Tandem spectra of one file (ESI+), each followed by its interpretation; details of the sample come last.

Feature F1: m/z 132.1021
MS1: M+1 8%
73.064 5 C4H9O+ (loss of C2H5NO)
86.097 100 C5H12N+ (loss of CH2O2)
103.054 7
ID: Ion C6H14NO2+, likely [M+H]+ of C6H13NO2; structure open. (p = 0.77). RT 9.2 min. Energy setting: 20.
Chance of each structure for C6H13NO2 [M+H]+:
  Isoleucine, CCC(C)C(N)C(=O)O, p=0.27
  Leucine, CC(C)CC(N)C(=O)O, p=0.08
  Norleucine, CCCCC(N)C(=O)O, p=0.03
  other, p=0.62

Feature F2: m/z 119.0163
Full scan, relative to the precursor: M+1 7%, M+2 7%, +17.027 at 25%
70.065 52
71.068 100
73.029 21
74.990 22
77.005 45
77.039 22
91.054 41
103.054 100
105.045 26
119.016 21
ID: Mass differences fit C2H2O to 77.005. Fragments with one fitting formula: 73.029 C3H5O2+. RT 9.2 min. Energy setting: 20.

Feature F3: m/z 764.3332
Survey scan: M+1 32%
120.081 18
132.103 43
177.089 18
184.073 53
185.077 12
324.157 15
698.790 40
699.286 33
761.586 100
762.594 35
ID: Likely multiply charged ion. Another ion of the same compound would help confirm this. (p = 0.90). RT 9.3 min. Energy setting: 20.

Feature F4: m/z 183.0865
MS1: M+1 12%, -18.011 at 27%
69.034 100 C4H5O+ (loss of C2H10O5)
85.028 31 C4H5O2+ (loss of C2H10O4)
ID: Mannitol, OCC(O)C(O)C(O)C(O)CO or a close isomer (C6H14O6, [M+H]+). (p = 1.00). RT 9.3 min. Energy setting: 20.
Chance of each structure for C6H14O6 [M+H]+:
  Mannitol, OCC(O)C(O)C(O)C(O)CO, p=0.29
  1-methoxypentane-1,2,3,4,5-pentol, COC(O)C(O)C(O)C(O)CO, p=0.09
  other, p=0.62

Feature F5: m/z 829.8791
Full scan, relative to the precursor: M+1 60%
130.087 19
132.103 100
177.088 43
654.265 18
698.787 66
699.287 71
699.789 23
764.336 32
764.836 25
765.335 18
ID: Unknown. RT 9.3 min. Energy setting: 20.

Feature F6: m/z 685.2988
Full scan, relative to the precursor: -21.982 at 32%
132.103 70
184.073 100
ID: Likely multiply charged ion. Another ion of the same compound would help confirm this. (p = 0.90). RT 9.3 min. Energy setting: 20.

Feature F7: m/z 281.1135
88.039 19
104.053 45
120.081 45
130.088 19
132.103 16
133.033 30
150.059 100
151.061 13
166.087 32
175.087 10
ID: Tentative composition C13H17N2O5+. This spectrum alone may not be enough to confirm it. Some main peaks are unassigned, so the spectrum may be mixed. RT 9.3 min. Energy setting: 20.

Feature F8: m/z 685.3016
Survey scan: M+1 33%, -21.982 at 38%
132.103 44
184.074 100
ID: Likely multiply charged ion. Another ion of the same compound would help confirm this. (p = 0.90). RT 9.3 min. Energy setting: 20.

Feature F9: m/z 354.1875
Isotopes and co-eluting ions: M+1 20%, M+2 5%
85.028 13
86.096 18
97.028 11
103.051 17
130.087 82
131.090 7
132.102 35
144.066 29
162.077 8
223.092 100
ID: Candidate ion formulas, none certain: C13H28N3O8+ (93% of fragment height). Fragments with one fitting formula: 86.096 C5H12N+. Possible markers: 86.096 (leucine or isoleucine immonium). RT 9.4 min. Energy setting: 20.

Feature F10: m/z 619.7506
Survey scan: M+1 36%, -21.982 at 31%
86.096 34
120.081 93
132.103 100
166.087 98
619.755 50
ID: Likely multiply charged ion. Another ion of the same compound would help confirm this. (p = 0.90). RT 9.4 min. Energy setting: 20.

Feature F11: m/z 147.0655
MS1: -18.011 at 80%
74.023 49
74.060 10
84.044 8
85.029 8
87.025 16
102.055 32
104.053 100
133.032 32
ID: Ion C6H11O4+, likely [M+H]+ of C6H10O4; structure open. Some main peaks are unassigned, so the spectrum may be mixed. RT 9.4 min. Energy setting: 20.

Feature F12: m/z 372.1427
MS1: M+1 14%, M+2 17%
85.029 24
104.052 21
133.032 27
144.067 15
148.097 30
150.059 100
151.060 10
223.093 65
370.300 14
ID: Tentative composition C15H27KNO7+. Another ion of the same compound would help confirm this. RT 9.4 min. Energy setting: 20.

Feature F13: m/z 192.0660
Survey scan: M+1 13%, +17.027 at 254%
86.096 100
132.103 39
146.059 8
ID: Composition C10H10NO3+; not identified further. Another ion of the same compound would help confirm this. Some main peaks are unassigned, so the spectrum may be mixed. RT 9.4 min. Energy setting: 20.

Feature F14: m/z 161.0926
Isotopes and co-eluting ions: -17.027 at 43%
84.044 100 C4H6NO+ (loss of C2H7NO2)
115.088 56 C5H11N2O+ (loss of CH2O2)
144.067 45 C6H10NO3+ (loss of NH3)
ID: Ion C6H13N2O3+, likely [M+H]+ of C6H12N2O3; structure open. (p = 0.90). RT 9.4 min. Energy setting: 20.
Chance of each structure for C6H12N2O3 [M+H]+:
  N5-methylglutamine, CNC(=O)CCC(N)C(=O)O, p=0.40
  other, p=0.60

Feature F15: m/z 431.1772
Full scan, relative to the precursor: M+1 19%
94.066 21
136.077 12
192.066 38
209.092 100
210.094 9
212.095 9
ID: Candidate ion formulas, none certain: C17H27N4O9+ (100% of fragment height). Fragments with one fitting formula: 94.066 C6H8N+. RT 9.4 min. Energy setting: 20.

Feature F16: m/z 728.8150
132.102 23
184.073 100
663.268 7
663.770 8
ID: Likely multiply charged ion. Another ion of the same compound would help confirm this. (p = 0.90). RT 9.4 min. Energy setting: 20.

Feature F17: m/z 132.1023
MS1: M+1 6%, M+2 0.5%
69.070 18 C5H9+ (loss of CH5NO2)
86.097 100 C5H12N+ (loss of CH2O2)
87.100 8
ID: Likely Isoleucine, CCC(C)C(N)C(=O)O or a close isomer (C6H13NO2, [M+H]+). (p = 0.73). RT 9.5 min. Energy setting: 20.
Chance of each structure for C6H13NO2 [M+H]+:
  Isoleucine, CCC(C)C(N)C(=O)O, p=0.73
  other, p=0.27

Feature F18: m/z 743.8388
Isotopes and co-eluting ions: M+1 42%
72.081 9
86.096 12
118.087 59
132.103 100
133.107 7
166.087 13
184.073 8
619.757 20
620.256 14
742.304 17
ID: Fragments with one fitting formula: 118.087 C5H12NO2+, 86.096 C5H12N+, 72.081 C4H10N+. RT 9.5 min. Energy setting: 20.

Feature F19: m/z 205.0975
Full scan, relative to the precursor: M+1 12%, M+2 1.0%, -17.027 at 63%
85.028 100 C4H5O2+ (loss of C7H8N2)
118.065 37 C8H8N+ from *c1c[nH]c2ccccc12
132.081 12 C9H10N+ from *Cc1c[nH]c2ccccc12
143.074 9
144.081 15 C10H10N+ (loss of CH3NO2)
145.050 9
146.061 48 C9H8NO+ (loss of C2H5NO)
159.092 9 C10H11N2+ tryptophan immonium
188.071 49 C11H10NO2+ (loss of NH3)
189.074 6
ID: Likely Tryptophan, NC(Cc1c[nH]c2ccccc12)C(=O)O (C11H12N2O2, [M+H]+). Class: Indoles and derivatives. (p = 0.82). RT 9.5 min. Energy setting: 20.
Chance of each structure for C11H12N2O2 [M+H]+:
  Tryptophan, NC(Cc1c[nH]c2ccccc12)C(=O)O, p=0.82
  other, p=0.18

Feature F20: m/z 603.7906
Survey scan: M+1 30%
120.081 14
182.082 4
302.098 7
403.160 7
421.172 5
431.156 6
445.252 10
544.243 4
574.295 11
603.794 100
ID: No annotation. RT 9.5 min. Energy setting: 20.

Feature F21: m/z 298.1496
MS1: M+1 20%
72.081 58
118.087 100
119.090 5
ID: Candidate ion formulas, none certain: C11H24NO8+ (87% of fragment height); C15H24NO3S+ (94% of fragment height). The first would be C11H23NO8 as [M+H]+. Under C11H24NO8+: peaks explained: 118.087 C5H12NO2+, 72.081 C4H10N+. Mass differences fit C6H12O6 to 118.087. RT 9.5 min. Energy setting: 20.

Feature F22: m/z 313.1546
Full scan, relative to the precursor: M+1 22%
85.028 19 C4H5O2+
86.097 4 C5H12N+
120.081 100 C8H10N+ (loss of C10H11NO3)
121.085 8
132.102 7 C6H14NO2+ (loss of C12H7NO)
166.087 5 C9H12NO2+ (loss of C9H9NO)
313.154 5 precursor
ID: Likely Phe-Phe, NC(Cc1ccccc1)C(=O)NC(Cc1ccccc1)C(=O)O or a close isomer (C18H20N2O3, [M+H]+). Class: Carboxylic acids and derivatives. (p = 0.89). RT 9.6 min. Energy setting: 20.
Chance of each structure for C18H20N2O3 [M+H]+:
  Phe-Phe, NC(Cc1ccccc1)C(=O)NC(Cc1ccccc1)C(=O)O, p=0.89
  other, p=0.11

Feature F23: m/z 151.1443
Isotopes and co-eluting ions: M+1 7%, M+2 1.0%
76.076 100 C3H10NO+ (loss of C3H9NO)
ID: Composition C6H19N2O2+; not identified further. (p = 1.00). RT 9.6 min. Energy setting: 20.

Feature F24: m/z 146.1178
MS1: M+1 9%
69.034 8 C4H5O+ (loss of C3H11NO)
84.081 6 C5H10N+ (loss of C2H6O2)
85.028 21
87.044 100 C4H7O2+ (loss of C3H9N)
91.053 7
97.029 6
118.066 7
121.966 6
144.102 13
146.119 75 precursor
ID: [M]+ of C7H16NO2; best candidate, uncertain: Acetylcholine, CC(=O)OCC[N+](C)(C)C. (p = 0.68). RT 9.6 min. Energy setting: 20.
Chance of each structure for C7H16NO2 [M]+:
  Acetylcholine, CC(=O)OCC[N+](C)(C)C, p=0.68
  Deoxycarnitine, C[N+](C)(C)CCCC(=O)O, p=0.08
  2-formyloxypropyl(trimethyl)azanium, CC(C[N+](C)(C)C)OC=O, p=0.05
  3-formyloxypropyl(trimethyl)azanium, C[N+](C)(C)CCCOC=O, p=0.03
  other, p=0.16

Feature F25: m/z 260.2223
70.065 11 C4H8N+ (loss of C10H22O3)
86.096 23 C5H12N+ (loss of C9H18O3)
88.076 21 C4H10NO+ (loss of C10H20O2)
104.107 100 C5H14NO+ (loss of C9H16O2)
106.087 13 C4H12NO2+ (loss of C10H18O)
125.000 30
184.074 11
242.212 13 C14H28NO2+ (loss of H2O)
258.110 29
260.222 74 precursor
ID: Tentative composition C14H30NO3+. This spectrum alone may not be enough to confirm it. (p = 0.69). RT 9.6 min. Energy setting: 20.
Chance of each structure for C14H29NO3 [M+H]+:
  N,N-bis(2-hydroxyethyl)decanamide, CCCCCCCCCC(=O)N(CCO)CCO, p=0.48
  other, p=0.52

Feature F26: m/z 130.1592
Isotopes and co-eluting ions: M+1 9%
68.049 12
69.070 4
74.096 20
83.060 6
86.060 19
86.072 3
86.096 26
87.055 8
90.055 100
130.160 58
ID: Tentative composition C8H20N+. Some main peaks are unassigned, so the spectrum may be mixed. RT 9.6 min. Energy setting: 20.

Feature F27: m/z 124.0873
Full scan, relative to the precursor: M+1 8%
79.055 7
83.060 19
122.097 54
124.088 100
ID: Tentative composition C6H10N3+. RT 9.6 min. Energy setting: 20.

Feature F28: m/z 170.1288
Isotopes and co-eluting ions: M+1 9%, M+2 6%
68.049 35 C4H6N+ (loss of C4H10N2O)
70.065 46 C4H8N+ (loss of C4H8N2O)
100.074 5
109.077 5 C6H9N2+ (loss of C2H7NO)
111.092 100 C6H11N2+ (loss of C2H5NO)
112.096 6
170.131 6 precursor
ID: Ion C8H16N3O+, likely [M+H]+ of C8H15N3O; structure open. (p = 0.83). RT 9.6 min. Energy setting: 20.

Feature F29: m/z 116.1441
70.065 19
72.081 100 C4H10N+ (loss of C3H8)
ID: Composition C7H18N+; not identified further. This scan alone may not settle the call. (p = 0.98) The spectrum may be mixed. RT 9.6 min. Energy setting: 20.
Chance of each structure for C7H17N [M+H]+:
  Tuaminoheptane, CCCCCC(C)N, p=0.28
  Heptylamine, CCCCCCCN, p=0.14
  3,4-dimethylpentan-1-amine, CC(C)C(C)CCN, p=0.06
  other, p=0.52

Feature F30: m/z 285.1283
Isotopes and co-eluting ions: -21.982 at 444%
85.028 100 C4H5O2+
136.049 57 C4H7N3NaO+ (loss of C4H11N3O3)
ID: Composition C8H18N6NaO4+; not identified further. Another ion of the same compound would help confirm this. (p = 0.98). RT 9.7 min. Energy setting: 20.

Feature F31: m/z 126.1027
66.033 4
83.060 100 C4H7N2+ (loss of C2H5N)
126.103 8 precursor
ID: Ion C6H12N3+, likely [M+H]+ of C6H11N3; structure open. (p = 0.76). RT 9.8 min. Energy setting: 20.

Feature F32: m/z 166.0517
74.024 100 C2H4NO2+ (loss of C3H8OS)
95.061 26
102.055 21 C4H8NO2+ from *CCC(N)C(=O)O
ID: Likely Methionine sulfoxide, C[S+]([O-])CCC(N)C(=O)O (C5H11NO3S, [M+H]+). Class: Carboxylic acids and derivatives. This scan alone may not settle the call. (p = 0.77). RT 9.8 min. Energy setting: 20.
Chance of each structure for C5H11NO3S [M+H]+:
  Methionine sulfoxide, C[S+]([O-])CCC(N)C(=O)O, p=0.77
  other, p=0.23

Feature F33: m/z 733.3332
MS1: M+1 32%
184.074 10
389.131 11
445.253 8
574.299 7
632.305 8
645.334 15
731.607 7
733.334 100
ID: Likely multiply charged ion. Another ion of the same compound would help confirm this. (p = 0.90). RT 9.8 min. Energy setting: 20.

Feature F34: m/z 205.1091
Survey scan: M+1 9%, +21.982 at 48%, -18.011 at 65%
81.070 15 C6H9+ (loss of C3H8O5)
85.028 100 C4H5O2+ (loss of C5H12O3)
95.085 57 C7H11+ (loss of C2H6O5)
123.081 84 C8H11O+ (loss of CH6O4)
141.090 14 C8H13O2+ (loss of CH2O2 + H2O)
151.076 22 C9H11O2+ (loss of 3 H2O)
169.085 18 C9H13O3+ (loss of 2 H2O)
ID: Ion C9H17O5+, likely [M+H]+ of C9H16O5; structure open. This scan alone may not settle the call. (p = 0.91). RT 9.8 min. Energy setting: 20.
Chance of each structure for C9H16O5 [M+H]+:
  4-hydroxynonanedioic acid, O=C(O)CCCCC(O)CCC(=O)O, p=0.13
  3-hydroxynonanedioic acid, O=C(O)CCCCCC(O)CC(=O)O (in silico), p=0.07
  2-hydroxynonanedioic acid, O=C(O)CCCCCCC(O)C(=O)O, p=0.06
  other, p=0.74

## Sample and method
Sample origin: Homo sapiens
MS platform: Bruker Impact II QqTOF
Sample: clinical group: compensated NAFLD-related cirrhosis; method: HILIC; SeQuant ZIC-pHILIC Column; Bruker Impact II QqTOF; material: serum; chromatography: HILIC; SeQuant ZIC-pHILIC Column
Project: Cirrhosis-related metabolomics study
